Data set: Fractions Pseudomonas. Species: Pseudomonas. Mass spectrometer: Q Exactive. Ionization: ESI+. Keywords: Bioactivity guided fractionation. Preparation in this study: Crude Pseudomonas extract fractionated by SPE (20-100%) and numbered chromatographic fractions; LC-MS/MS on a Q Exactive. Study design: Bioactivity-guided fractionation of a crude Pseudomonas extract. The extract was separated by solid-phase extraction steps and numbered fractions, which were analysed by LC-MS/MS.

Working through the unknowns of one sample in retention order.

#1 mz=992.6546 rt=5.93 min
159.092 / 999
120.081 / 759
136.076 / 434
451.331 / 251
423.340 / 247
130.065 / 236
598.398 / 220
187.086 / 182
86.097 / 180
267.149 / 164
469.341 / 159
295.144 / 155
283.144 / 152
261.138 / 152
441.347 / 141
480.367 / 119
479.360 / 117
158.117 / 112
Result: Small ions: 159.092 C10H11N2+, 158.117 C8H16NO2+, 136.076 C8H10NO+, 130.065 C9H8N+, 120.081 C8H10N+, 86.097 C5H12N+. Possible markers: 159.092 (tryptophan immonium), 136.076 (tyrosine immonium), 130.065 (indole methylene).

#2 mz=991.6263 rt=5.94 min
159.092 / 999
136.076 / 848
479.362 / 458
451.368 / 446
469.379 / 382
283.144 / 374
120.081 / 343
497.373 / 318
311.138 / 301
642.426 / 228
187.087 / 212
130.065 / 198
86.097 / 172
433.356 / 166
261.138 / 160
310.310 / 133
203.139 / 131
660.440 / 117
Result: Small ions: 159.092 C10H11N2+, 136.076 C8H10NO+, 130.065 C9H8N+, 120.081 C8H10N+, 86.097 C5H12N+. Possible markers: 159.092 (tryptophan immonium), 136.076 (tyrosine immonium), 130.065 (indole methylene).

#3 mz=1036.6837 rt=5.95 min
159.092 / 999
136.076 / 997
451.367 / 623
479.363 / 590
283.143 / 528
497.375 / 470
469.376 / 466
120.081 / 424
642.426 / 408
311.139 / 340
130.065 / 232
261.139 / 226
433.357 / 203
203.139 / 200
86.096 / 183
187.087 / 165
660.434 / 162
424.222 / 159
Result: Small ions: 159.092 C10H11N2+, 136.076 C8H10NO+, 130.065 C9H8N+, 120.081 C8H10N+, 86.096 C5H12N+. Possible markers: 159.092 (tryptophan immonium), 136.076 (tyrosine immonium), 130.065 (indole methylene).

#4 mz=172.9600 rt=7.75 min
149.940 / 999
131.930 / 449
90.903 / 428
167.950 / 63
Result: Likely inorganic or metal-containing ion.

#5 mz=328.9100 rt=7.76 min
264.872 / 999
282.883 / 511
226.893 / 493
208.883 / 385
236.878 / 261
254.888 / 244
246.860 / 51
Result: Likely inorganic or metal-containing ion.
